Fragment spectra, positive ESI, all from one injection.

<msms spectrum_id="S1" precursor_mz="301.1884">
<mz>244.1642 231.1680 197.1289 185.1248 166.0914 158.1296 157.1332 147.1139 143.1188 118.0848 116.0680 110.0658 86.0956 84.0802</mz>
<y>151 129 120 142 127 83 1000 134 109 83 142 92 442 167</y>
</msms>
Best ion formula, uncertain: C16H26N2NaO2+. RT 3.0 min.
Chance of each structure for C16H26N2O2 [M+Na]+: Dimethocaine, CCN(CC)CC(C)(C)COC(=O)c1ccc(N)cc1 (0.11); not listed (0.89)
Assigned peaks: 197.1289 C10H17N2O2+ loss of C6H9Na; 157.1332 C8H17N2O+ loss of C8H9NaO; 143.1188 C7H15N2O+ loss of C9H11NaO; 86.0956 C5H12N+; 84.0802 C5H10N+

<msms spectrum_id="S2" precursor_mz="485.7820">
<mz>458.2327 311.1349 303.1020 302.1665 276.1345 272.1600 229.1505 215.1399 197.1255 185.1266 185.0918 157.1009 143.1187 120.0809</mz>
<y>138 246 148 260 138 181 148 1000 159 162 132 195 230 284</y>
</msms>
Small ions: 157.1009 C12H13+, 120.0809 C8H10N+. Possible markers: 120.0809 (phenylalanine immonium). Formula: undetermined. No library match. RT 3.1 min.

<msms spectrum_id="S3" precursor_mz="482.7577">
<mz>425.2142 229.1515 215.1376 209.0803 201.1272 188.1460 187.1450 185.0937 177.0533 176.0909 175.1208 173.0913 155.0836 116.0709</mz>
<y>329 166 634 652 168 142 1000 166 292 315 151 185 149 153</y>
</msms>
Small ions: 173.0913 C7H13N2O3+, 116.0709 C5H10NO2+. Formula: undetermined. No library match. RT 3.6 min.

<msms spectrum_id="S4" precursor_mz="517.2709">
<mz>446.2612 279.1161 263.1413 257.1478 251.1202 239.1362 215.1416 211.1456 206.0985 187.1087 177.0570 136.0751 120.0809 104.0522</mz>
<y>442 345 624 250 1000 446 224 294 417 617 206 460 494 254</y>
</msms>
Small ions: 120.0809 C8H10N+. Possible markers: 120.0809 (phenylalanine immonium). Formula: undetermined. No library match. RT 3.7 min.

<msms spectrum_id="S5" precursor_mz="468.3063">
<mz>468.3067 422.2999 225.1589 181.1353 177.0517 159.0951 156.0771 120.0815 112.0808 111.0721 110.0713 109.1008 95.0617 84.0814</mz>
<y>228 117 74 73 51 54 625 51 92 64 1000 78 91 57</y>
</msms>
C24H42N3O6+; most likely C24H41N3O6 as [M+H]+. No structure assigned. Likely class: Carboxylic acids and derivatives. RT 4.5 min.
Chance of each structure for C24H41N3O6 [M+H]+: CCCCCCCCC1OOC(CCCCCCCC(=O)NC(Cc2cnc[nH]2)C(=O)O)O1 (in silico) (0.20); not listed (0.80)
Assigned peaks: 468.3067 C24H42N3O6+ precursor; 422.2999 C23H40N3O4+ loss of CH2O2; 225.1589 C12H21N2O2+; 156.0771 C6H10N3O2+; 120.0815 C8H10N+; 110.0713 C5H8N3+; 109.1008 C8H13+; 84.0814 C5H10N+

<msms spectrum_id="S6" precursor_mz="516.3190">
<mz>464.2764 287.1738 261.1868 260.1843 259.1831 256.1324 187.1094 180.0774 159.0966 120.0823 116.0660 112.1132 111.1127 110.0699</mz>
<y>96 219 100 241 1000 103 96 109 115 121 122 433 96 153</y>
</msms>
Formula: undetermined. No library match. RT 5.1 min.

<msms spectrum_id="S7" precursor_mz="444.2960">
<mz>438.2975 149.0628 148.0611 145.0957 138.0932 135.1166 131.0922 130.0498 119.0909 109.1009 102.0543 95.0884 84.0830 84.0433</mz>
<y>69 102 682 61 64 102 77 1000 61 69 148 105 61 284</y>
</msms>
C23H42NO7+; most likely C23H41NO7 as [M+H]+. No structure assigned. RT 5.3 min.
Chance of each structure for C23H41NO7 [M+H]+: 2-(17-carboxyheptadecanoylamino)pentanedioic acid, O=C(O)CCCCCCCCCCCCCCCCC(=O)NC(CCC(=O)O)C(=O)O (0.44); CC(C)(C)OC(=O)CCCCCCCCCCCCC(=O)NC(CCC(=O)O)C(=O)O (0.13); not listed (0.43)
Assigned peaks: 148.0611 C5H10NO4+; 135.1166 C10H15+; 130.0498 C5H8NO3+; 109.1009 C8H13+; 102.0543 C4H8NO2+

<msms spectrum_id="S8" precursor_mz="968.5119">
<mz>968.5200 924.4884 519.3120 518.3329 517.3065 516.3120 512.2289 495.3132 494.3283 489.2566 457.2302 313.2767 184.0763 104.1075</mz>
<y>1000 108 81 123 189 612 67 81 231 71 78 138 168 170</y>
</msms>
Small ions: 104.1075 C5H14NO+. Possible markers: 104.1075 (choline). Formula: undetermined. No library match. RT 6.2 min.

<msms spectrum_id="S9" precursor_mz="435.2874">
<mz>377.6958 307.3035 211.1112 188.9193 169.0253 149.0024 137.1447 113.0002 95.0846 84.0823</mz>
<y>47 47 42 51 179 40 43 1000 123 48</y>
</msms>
C22H44O6P+; most likely C22H43O6P as [M+H]+. No structure assigned. This scan alone may not settle the call. RT 7.8 min.
Chance of each structure for C22H43O6P [M+H]+: CCCCCCCCC=CCCCCCCC=COCC(O)COP(=O)(O)OC (in silico) (0.12); not listed (0.88)
Assigned peaks: 211.1112 C15H15O+; 169.0253 C4H10O5P+; 113.0002 CH6O4P+; 95.0846 C7H11+

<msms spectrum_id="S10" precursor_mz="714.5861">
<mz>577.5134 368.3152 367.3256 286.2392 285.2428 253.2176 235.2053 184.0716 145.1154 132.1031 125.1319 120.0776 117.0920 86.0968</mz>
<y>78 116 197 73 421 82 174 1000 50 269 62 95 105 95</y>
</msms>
Small ions: 125.1319 C9H17+, 86.0968 C5H12N+. Formula: undetermined. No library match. RT 9.3 min.

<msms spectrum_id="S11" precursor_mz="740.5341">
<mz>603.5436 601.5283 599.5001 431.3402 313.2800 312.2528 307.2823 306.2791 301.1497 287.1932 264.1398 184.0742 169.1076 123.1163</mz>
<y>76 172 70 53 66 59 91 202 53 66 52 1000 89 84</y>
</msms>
Small ions: 169.1076 C7H13N4O+, 123.1163 C9H15+. Formula: undetermined. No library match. RT 9.4 min.

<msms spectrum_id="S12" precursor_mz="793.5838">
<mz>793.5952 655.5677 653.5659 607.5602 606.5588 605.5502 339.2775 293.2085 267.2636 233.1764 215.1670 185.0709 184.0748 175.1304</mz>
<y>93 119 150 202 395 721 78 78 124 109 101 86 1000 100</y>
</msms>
Best ion formula, uncertain: C45H82N2O7P+. This ion alone may not settle the call. RT 9.7 min.
Assigned peaks: 339.2775 C16H40N2O3P+; 233.1764 C15H23NO+•; 185.0709 C11H9N2O+; 184.0748 C12H10NO+

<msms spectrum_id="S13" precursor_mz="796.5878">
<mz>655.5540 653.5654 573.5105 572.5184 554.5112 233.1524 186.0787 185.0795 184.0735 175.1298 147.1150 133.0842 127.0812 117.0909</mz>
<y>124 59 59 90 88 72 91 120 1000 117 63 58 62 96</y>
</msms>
Best ion formula, uncertain: C45H83NO8P+. RT 9.9 min.
Assigned peaks: 655.5540 C42H73NO4+•; 572.5184 C34H71NO3P+; 233.1524 C15H21O2+; 184.0735 C5H15NO4P+; 117.0909 C6H13O2+

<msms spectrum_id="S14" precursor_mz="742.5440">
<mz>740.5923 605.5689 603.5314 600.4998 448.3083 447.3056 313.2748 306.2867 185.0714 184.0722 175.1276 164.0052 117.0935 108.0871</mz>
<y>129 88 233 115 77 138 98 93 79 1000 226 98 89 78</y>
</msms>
Formula: undetermined. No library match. RT 10.1 min.

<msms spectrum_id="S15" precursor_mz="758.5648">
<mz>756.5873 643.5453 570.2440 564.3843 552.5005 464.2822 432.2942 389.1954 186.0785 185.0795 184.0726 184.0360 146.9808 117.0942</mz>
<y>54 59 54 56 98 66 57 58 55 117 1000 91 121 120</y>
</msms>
C42H81NO8P+; most likely C42H80NO8P as [M+H]+. No structure assigned. Likely class: Glycerophospholipids. This scan alone may not settle the call. RT 10.9 min.
Assigned peaks: 552.5005 C34H66NO4+; 184.0726 C5H15NO4P+; 184.0360 C4H11NO5P+

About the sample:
Organism or sample type: Mus musculus
MS platform: maXis
Material: colon
Method: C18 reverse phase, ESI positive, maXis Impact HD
Extract: methanol-water (7:3)
Health: healthy
Treatment: gavage of Taurocholic acid
Background: antibiotic treated (ampicillin, vancomycin, neomycin, metronidazole)
Dataset: Antibiotic Mice All Tissue
